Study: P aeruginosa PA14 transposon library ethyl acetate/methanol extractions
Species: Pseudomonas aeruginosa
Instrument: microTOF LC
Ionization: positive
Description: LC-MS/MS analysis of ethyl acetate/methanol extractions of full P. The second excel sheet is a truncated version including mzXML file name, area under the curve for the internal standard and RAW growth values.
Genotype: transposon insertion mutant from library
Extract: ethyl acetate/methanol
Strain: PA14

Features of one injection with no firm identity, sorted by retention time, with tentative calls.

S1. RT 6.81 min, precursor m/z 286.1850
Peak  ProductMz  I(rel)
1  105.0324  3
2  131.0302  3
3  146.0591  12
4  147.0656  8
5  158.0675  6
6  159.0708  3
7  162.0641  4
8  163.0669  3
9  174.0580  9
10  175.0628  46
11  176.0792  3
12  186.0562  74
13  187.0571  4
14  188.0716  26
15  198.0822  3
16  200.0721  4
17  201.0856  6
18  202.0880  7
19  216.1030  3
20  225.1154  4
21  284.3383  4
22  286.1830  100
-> Likely calcium adduct ion: CaC17H28N+.

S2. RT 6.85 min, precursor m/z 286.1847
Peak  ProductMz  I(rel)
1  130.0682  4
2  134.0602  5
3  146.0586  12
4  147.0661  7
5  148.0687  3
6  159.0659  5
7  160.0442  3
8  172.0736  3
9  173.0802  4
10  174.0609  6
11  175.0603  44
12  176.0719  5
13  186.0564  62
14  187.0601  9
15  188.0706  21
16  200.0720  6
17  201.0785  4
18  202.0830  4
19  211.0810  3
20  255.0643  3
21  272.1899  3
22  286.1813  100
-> Likely calcium adduct ion: CaC15H29NNa+.

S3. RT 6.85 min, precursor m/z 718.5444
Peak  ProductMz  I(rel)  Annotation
1  95.0851  13  C7H11+
2  121.1051  7
3  135.1140  6
4  137.1574  9
5  237.2214  10  C16H29O+
6  238.2196  8
7  239.2340  7
8  265.2519  8  C18H33O+
9  266.2601  11
10  280.2657  6  C18H34NO+
11  282.2713  8
12  308.2920  11  C20H38NO+
13  313.2725  7  C19H37O3+
14  315.2670  5  C22H35O+
15  480.3267  7
16  575.4945  69
17  576.5013  19  C36H66NO4+
18  577.5181  100  C37H69O4+
19  578.5181  38
20  579.5316  9
21  580.5370  6
22  647.9984  7
-> Probably PE 34:1, C39H76NO8P, as [M+H]+.

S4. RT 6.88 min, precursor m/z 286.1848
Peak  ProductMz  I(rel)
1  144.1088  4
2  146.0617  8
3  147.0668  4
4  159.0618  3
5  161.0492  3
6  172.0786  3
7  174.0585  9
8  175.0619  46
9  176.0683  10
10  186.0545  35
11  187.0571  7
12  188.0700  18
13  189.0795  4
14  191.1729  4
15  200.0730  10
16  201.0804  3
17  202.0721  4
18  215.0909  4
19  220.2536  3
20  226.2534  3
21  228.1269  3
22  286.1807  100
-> Likely calcium adduct ion: CaC15H29NNa+. A better scan would help confirm this.

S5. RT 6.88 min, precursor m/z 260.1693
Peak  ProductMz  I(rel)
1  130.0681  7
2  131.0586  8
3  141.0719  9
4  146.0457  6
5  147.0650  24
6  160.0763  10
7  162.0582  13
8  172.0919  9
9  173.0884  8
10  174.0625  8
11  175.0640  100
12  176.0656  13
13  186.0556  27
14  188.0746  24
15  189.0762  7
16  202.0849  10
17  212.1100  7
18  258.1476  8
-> Likely calcium adduct ion: CaC15H26N+. A better scan would help confirm this.

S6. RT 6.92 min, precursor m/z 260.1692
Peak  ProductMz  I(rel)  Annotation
1  118.0666  2  C8H8N+
2  130.0637  5  C9H8N+
3  142.0661  3  C10H8N+
4  146.0566  6
5  147.0683  7
6  159.0744  3
7  162.0537  3  C9H8NO2+ (loss of C7H14)
8  172.0733  3
9  174.0465  2
10  175.0631  48
11  176.0648  3
12  186.0584  6
13  188.0695  14  C11H10NO2+ (loss of C5H12)
14  190.1001  2
15  200.1006  3
16  202.0769  3
17  242.1521  2  C16H20NO+ (loss of H2O)
18  258.1429  3
19  260.1657  100  C16H22NO2+ precursor
-> C16H22NO2+; most likely C16H21NO2 as [M+H]+. No structure assigned.
Candidates for C16H21NO2 [M+H]+, with the chance of each: 2-heptyl-3-hydroxy-4(1H)-Quinolone, CCCCCCCc1nc2ccccc2c(O)c1O (25%) | none of these (75%)

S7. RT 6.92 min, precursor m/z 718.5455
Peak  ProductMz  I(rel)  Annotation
1  83.0816  6
2  95.0889  6
3  109.1014  5  C8H13+
4  112.1247  6
5  121.1014  11  C9H13+
6  135.1112  6
7  195.1726  6  C13H23O+
8  239.2391  11  C16H31O+
9  247.2504  9
10  248.2403  11
11  265.2535  21  C18H33O+
12  280.2684  7
13  282.2704  14
14  309.2985  10
15  311.2537  5
16  339.2887  8  C21H39O3+
17  419.2618  6
18  575.4997  84
19  576.5106  18  C33H71NO4P+
20  577.5179  100  C37H69O4+
21  578.5221  33
22  579.5154  7  C33H72O5P+
-> C39H77NO8P+; most likely C39H76NO8P as [M+H]+. No structure assigned. A better scan would help confirm this.

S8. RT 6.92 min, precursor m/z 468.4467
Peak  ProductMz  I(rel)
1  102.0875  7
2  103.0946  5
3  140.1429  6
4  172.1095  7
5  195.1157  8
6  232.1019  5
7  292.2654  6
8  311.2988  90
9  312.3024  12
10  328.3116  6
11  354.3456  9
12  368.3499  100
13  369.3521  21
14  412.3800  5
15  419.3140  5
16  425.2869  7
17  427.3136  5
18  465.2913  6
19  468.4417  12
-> Best ion formula, uncertain: C29H58NO3+. A better scan would help confirm this.

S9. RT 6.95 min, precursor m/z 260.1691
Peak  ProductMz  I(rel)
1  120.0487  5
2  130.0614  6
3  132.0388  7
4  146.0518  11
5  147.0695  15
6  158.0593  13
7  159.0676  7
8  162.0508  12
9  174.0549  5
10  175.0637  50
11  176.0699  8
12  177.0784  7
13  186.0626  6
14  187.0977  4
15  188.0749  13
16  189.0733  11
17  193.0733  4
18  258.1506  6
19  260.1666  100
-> Likely calcium adduct ion: CaC15H26N+. A better scan would help confirm this.

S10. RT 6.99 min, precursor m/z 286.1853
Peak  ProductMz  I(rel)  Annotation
1  104.0543  3
2  132.0824  3  C9H10N+
3  144.0478  3
4  146.0606  19  C9H8NO+
5  159.0676  7
6  160.0731  4
7  162.0503  4
8  172.0811  4
9  174.0501  3
10  175.0634  32
11  176.0702  15  C10H10NO2+
12  184.0786  7
13  186.0546  63  C11H8NO2+
14  187.0626  7
15  188.0670  13
16  189.0726  2
17  198.0911  7  C13H12NO+ (loss of C5H12O)
18  200.0754  7
19  217.1109  3
20  230.1050  3
21  284.3125  3
22  286.1828  100  C18H24NO2+ precursor
-> C18H24NO2+; most likely C18H23NO2 as [M+H]+. No structure assigned.
Candidates for C18H23NO2 [M+H]+, with the chance of each: 1-hydroxy-2-(non-1-en-1-yl)quinolin-4-one, CCCCCCCC=Cc1cc(=O)c2ccccc2n1O (18%) | none of these (82%)

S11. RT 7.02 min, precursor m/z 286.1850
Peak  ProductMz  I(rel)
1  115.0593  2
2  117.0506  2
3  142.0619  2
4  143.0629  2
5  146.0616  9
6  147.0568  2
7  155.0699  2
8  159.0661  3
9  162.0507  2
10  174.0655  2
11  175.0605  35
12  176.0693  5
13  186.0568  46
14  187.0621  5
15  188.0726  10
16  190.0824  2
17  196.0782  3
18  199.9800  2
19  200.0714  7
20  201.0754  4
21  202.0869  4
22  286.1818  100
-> Likely calcium adduct ion: CaC15H29NNa+.

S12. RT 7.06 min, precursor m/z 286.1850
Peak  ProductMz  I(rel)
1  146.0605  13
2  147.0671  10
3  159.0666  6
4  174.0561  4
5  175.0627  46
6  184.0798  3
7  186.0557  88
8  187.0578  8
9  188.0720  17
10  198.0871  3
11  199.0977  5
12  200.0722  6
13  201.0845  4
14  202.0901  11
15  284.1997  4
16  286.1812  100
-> Likely calcium adduct ion: CaC15H29NNa+.

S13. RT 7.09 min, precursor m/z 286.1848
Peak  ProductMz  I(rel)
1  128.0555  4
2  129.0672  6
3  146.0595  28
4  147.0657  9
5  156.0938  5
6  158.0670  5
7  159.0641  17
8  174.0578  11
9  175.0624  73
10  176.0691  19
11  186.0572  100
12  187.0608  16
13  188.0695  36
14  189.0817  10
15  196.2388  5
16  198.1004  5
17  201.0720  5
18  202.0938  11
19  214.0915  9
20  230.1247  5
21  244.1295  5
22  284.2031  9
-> Likely calcium adduct ion: CaC15H29NNa+.

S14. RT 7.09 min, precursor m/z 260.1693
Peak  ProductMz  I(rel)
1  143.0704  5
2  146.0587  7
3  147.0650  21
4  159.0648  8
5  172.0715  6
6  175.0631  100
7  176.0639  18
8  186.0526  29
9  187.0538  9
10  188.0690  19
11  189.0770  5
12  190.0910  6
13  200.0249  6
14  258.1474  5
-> Likely calcium adduct ion: CaC15H26N+. A better scan would help confirm this.

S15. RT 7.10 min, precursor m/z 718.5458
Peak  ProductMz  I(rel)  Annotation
1  83.0837  9  C6H11+
2  95.0763  8
3  109.1012  6  C8H13+
4  119.0867  8  C9H11+
5  121.1021  10  C9H13+
6  191.1823  10
7  239.2368  8  C16H31O+
8  247.2421  12  C18H31+
9  265.2512  31  C18H33O+
10  280.2681  27
11  282.2755  9
12  283.2798  7
13  288.1928  7
14  308.2870  7
15  311.2568  7  C19H35O3+
16  339.2888  14  C21H39O3+
17  575.4999  100
18  576.5125  23  C33H71NO4P+
19  577.5142  71
20  578.5125  40
21  579.5237  11
22  699.5781  7
-> Ion formula C39H77NO8P+; adduct and structure open. A better scan would help confirm this.

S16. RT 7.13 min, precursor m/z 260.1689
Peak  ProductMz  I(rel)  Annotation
1  104.0483  4  C7H6N+
2  106.0670  4
3  133.0517  3
4  144.0790  4  C10H10N+
5  146.0597  14  C9H8NO+
6  147.0675  10
7  148.0772  3  C9H10NO+
8  162.0591  4
9  173.0727  6
10  174.0527  7
11  175.0622  35
12  176.0789  5
13  186.0561  13
14  187.0586  13
15  188.0719  7  C11H10NO2+ (loss of C5H12)
16  189.0738  10
17  200.0976  3
18  226.2452  6
19  242.1524  4  C16H20NO+ (loss of H2O)
20  258.1538  3
21  260.1658  100  C16H22NO2+ precursor
-> C16H22NO2+; most likely C16H21NO2 as [M+H]+. No structure assigned.
Candidates for C16H21NO2 [M+H]+, with the chance of each: 2-heptyl-3-hydroxy-4(1H)-Quinolone, CCCCCCCc1nc2ccccc2c(O)c1O (29%) | none of these (71%)

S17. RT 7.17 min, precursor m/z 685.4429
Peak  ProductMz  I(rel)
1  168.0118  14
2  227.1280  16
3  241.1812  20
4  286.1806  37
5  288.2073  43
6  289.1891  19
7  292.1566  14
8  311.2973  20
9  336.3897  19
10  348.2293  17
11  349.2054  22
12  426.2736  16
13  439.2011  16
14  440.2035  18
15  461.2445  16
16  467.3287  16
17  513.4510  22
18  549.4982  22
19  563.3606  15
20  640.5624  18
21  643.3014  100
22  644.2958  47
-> Best ion formula, uncertain: C42H63NaO4P+. Another ion of the same compound would help confirm this.

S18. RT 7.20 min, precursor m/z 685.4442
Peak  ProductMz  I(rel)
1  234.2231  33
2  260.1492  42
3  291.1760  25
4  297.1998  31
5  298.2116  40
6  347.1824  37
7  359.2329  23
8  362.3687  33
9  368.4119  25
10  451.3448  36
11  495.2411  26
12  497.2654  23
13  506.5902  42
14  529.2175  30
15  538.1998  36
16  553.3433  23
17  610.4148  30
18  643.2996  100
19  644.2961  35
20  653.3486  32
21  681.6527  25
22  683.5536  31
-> Best ion formula, uncertain: C42H63NaO4P+. Another ion of the same compound would help confirm this.

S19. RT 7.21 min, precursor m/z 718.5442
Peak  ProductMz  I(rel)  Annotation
1  151.1484  6  C11H19+
2  155.0285  6
3  165.1631  9  C12H21+
4  177.1629  10  C13H21+
5  180.0335  7
6  237.2333  6
7  258.1688  6  C13H24NO4+
8  259.1734  6
9  265.2506  29  C18H33O+
10  280.2624  14  C18H34NO+
11  282.2747  8
12  286.1728  6
13  308.3056  11
14  338.3322  6
15  339.2816  5
16  377.2979  7
17  495.2634  7
18  575.5030  59  C37H67O4+
19  576.5019  19  C36H66NO4+
20  577.5189  100  C37H69O4+
21  578.5182  26
22  579.5248  16
-> C39H77NO8P+; most likely C39H76NO8P as [M+H]+. No structure assigned.

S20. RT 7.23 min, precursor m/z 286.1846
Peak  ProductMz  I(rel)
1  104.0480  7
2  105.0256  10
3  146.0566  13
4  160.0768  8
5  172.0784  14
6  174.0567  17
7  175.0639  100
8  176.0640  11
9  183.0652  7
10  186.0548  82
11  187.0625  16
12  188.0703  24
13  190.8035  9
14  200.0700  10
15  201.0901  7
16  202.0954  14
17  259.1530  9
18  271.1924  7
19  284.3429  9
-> Likely calcium adduct ion: CaC15H29NNa+. A better scan would help confirm this.

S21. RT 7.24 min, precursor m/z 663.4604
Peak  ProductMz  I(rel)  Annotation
1  117.0919  6
2  147.1226  6
3  181.0785  6
4  274.2133  7
5  296.1680  6
6  307.1048  10
7  325.3402  6
8  327.0777  15
9  363.1633  6
10  383.1458  63
11  383.2803  6
12  384.1468  15
13  439.2062  94  C26H32O4P+
14  440.2044  34
15  495.2679  87  C30H40O4P+
16  496.2701  36
17  551.3259  100  C34H48O4P+
18  552.3256  51
19  607.3884  52  C38H56O4P+ (loss of C4H8)
20  608.3976  11
21  637.5445  8
22  661.4778  6
-> Best ion formula, uncertain: C42H64O4P+. A better scan would help confirm this.
Candidates for C42H63O4P [M+H]+, with the chance of each: Tris(2,4-di-tert-butylphenyl)phosphate, CC(C)(C)c1ccc(OP(=O)(Oc2ccc(C(C)(C)C)cc2C(C)(C)C)Oc2ccc(C(C)(C)C)cc2C(C)(C)C)c(C(C)(C)C)c1 (27%) | tris(2,6-ditert-butylphenyl) phosphate, CC(C)(C)c1cccc(C(C)(C)C)c1OP(=O)(Oc1c(C(C)(C)C)cccc1C(C)(C)C)Oc1c(C(C)(C)C)cccc1C(C)(C)C (3%) | tris(2,5-ditert-butylphenyl) phosphate, CC(C)(C)c1ccc(C(C)(C)C)c(OP(=O)(Oc2cc(C(C)(C)C)ccc2C(C)(C)C)Oc2cc(C(C)(C)C)ccc2C(C)(C)C)c1 (3%) | none of these (67%)

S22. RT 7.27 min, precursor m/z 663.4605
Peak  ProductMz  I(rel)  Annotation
1  327.0757  7  C18H16O4P+
2  383.1418  29  C22H24O4P+
3  439.2009  48  C26H32O4P+
4  440.2036  9
5  495.2668  100  C30H40O4P+
6  496.2653  21
7  497.2661  3
8  551.3259  78  C34H48O4P+
9  552.3294  22
10  553.3337  4
11  607.3951  20  C38H56O4P+ (loss of C4H8)
12  608.3915  8
13  609.3871  4
14  663.4574  9  C42H64O4P+ precursor
-> Best ion formula, uncertain: C42H64O4P+. A better scan would help confirm this.
Candidates for C42H63O4P [M+H]+, with the chance of each: Tris(2,4-di-tert-butylphenyl)phosphate, CC(C)(C)c1ccc(OP(=O)(Oc2ccc(C(C)(C)C)cc2C(C)(C)C)Oc2ccc(C(C)(C)C)cc2C(C)(C)C)c(C(C)(C)C)c1 (15%) | none of these (85%)
